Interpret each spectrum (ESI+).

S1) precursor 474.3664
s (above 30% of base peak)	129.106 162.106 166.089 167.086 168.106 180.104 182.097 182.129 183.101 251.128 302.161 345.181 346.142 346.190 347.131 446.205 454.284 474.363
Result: Unassigned. Retention 5.0 min.

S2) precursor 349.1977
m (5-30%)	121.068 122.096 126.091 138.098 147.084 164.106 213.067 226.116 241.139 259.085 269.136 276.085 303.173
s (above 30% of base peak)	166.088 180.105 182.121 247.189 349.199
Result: Small ions: 122.096 C8H12N+. Retention 5.2 min.

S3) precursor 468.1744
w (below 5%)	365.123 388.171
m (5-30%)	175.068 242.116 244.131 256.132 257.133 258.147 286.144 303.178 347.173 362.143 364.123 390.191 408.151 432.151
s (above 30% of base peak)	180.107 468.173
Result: Losses from the precursor: 2 H2O to 432.151, C2H4O2 to 408.151. Retention 5.3 min.

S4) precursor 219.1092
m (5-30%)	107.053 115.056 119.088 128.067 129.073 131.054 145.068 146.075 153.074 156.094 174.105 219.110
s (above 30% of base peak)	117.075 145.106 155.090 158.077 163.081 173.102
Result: Small ions: 173.102 C6H13N4O2+. Retention 5.3 min.

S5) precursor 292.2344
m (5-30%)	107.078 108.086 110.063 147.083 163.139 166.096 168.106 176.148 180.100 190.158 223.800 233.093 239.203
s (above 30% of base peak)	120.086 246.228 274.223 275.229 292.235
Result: Losses from the precursor: H2O to 274.223, CH2O2 to 246.228. Retention 5.4 min.

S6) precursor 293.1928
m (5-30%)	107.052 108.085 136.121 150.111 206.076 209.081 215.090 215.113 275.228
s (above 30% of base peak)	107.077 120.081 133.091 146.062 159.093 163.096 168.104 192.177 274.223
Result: Unknown. Retention 5.5 min.

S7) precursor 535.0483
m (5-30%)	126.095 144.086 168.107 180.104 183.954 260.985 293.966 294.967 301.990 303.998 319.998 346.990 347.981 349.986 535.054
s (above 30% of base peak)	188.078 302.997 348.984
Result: Ranked ion formulas (unconfirmed): C13H21N4O15P2+ (88% of fragment height). Retention 5.5 min.

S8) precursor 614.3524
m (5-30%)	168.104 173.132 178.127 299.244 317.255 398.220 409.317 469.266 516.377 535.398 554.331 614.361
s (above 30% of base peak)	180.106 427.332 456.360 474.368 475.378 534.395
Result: Losses from the precursor: C2H4O2 to 554.331, SO3 to 534.395, H3PO4 to 516.377. Small ions: 173.132 C13H17+. Retention 5.6 min.

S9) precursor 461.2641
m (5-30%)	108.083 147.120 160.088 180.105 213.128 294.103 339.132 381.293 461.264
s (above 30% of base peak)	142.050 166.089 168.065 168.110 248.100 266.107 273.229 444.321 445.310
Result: Small ions: 142.050 C6H8NO3+. Retention 5.6 min.

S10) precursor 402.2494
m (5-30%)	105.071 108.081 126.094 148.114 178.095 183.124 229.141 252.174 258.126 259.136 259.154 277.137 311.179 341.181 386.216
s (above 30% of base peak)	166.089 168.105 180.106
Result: Small ions: 108.081 C7H10N+. Retention 5.6 min.

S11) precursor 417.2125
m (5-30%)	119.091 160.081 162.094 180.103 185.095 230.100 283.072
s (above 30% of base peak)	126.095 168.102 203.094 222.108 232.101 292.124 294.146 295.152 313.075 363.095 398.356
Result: Unassigned. Retention 5.7 min.

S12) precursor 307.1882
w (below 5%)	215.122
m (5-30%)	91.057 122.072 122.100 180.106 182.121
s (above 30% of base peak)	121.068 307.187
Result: Best ion formula, uncertain: C16H28NaO4+. Another ion of the same compound would help confirm this. Much of the strong signal is not assigned to this ion. Retention 5.7 min.

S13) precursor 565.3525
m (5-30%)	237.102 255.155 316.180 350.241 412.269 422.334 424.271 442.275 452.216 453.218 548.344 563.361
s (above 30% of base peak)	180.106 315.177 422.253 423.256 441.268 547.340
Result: Losses from the precursor: H2O to 547.340. Retention 5.7 min.

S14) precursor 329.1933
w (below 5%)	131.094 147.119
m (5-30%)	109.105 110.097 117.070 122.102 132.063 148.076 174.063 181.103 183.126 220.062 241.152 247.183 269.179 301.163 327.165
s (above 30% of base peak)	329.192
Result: Losses from the precursor: C2H4 to 301.163. Small ions: 117.070 C9H9+, 110.097 C7H12N+. Retention 5.8 min.

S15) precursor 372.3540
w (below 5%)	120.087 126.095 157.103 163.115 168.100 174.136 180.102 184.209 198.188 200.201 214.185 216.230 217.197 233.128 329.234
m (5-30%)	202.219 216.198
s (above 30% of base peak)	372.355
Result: No confident match or formula. Retention 5.9 min.

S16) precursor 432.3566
m (5-30%)	112.078 116.073 151.126 161.136 162.133 179.124 180.107 229.158 [C16H21O+] 255.215 273.227 292.208 309.264 355.271 [C23H35N2O+ loss of C3H11NO] 390.307 432.358 [C26H46N3O2+ precursor]
s (above 30% of base peak)	207.117 [C16H15+] 414.345 [C26H44N3O+ loss of H2O] 415.349
Result: Best ion formula, uncertain: C26H46N3O2+. Estimated probability 0.58. Retention 5.9 min.

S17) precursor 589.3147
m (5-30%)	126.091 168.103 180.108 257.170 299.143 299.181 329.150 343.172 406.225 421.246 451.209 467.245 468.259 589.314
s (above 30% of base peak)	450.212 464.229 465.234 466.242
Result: Ranked ion formulas (unconfirmed): C31H45N2O9+ (93% of fragment height). Retention 6.0 min.

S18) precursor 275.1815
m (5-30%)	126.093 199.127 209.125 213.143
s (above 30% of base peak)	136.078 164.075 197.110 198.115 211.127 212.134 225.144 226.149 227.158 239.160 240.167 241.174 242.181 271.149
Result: Losses from the precursor: 2 H2O to 239.160. Retention 6.0 min.

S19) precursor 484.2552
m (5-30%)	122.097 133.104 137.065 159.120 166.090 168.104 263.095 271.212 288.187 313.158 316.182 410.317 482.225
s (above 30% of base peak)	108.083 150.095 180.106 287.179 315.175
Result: Small ions: 122.097 C8H12N+. Retention 6.2 min.

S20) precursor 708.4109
m (5-30%)	136.120 150.098 166.086 [C9H12NO2+] 169.110 291.178 293.196 [C15H25N4O2+] 298.133 [C20H16N3+] 343.178 344.185 379.250 [C23H31N4O+] 405.229 431.188 [C28H23N4O+] 586.321 [C35H44N3O5+ loss of C7H10N2] 595.352 [C38H47N2O4+ loss of C4H7N3O] 705.395 706.377
s (above 30% of base peak)	180.105 404.225 [C20H30N5O4+]
Result: Best ion formula, uncertain: C42H54N5O5+. Estimated probability 0.57. Retention 6.2 min.

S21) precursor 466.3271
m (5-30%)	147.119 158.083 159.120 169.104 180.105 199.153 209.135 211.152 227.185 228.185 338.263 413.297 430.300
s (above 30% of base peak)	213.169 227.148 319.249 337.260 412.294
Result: Losses from the precursor: 3 H2O to 412.294. Retention 6.4 min.

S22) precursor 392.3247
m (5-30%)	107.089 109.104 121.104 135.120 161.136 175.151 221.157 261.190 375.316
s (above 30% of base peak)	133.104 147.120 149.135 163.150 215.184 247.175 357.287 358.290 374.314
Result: Losses from the precursor: H2O to 374.314, H2O + NH3 to 357.287. Retention 6.5 min.

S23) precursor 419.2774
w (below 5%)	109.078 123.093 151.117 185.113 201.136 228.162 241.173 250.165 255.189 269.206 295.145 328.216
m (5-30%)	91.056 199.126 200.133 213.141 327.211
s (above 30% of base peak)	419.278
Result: Not annotated. Retention 6.7 min.

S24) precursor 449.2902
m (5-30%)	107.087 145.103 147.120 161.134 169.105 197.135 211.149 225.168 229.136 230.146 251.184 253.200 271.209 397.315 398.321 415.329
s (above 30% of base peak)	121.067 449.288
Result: Small ions: 107.087 C8H11+. Retention 6.8 min.

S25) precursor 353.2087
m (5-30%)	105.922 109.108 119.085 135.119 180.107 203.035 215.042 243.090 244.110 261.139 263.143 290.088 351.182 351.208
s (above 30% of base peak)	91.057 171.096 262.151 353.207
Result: Small ions: 119.085 C9H11+. Retention 6.9 min.

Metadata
Organisms in the study include: Homo sapiens, Rattus norvegicus
Mass spectrometer: maXis
Preparation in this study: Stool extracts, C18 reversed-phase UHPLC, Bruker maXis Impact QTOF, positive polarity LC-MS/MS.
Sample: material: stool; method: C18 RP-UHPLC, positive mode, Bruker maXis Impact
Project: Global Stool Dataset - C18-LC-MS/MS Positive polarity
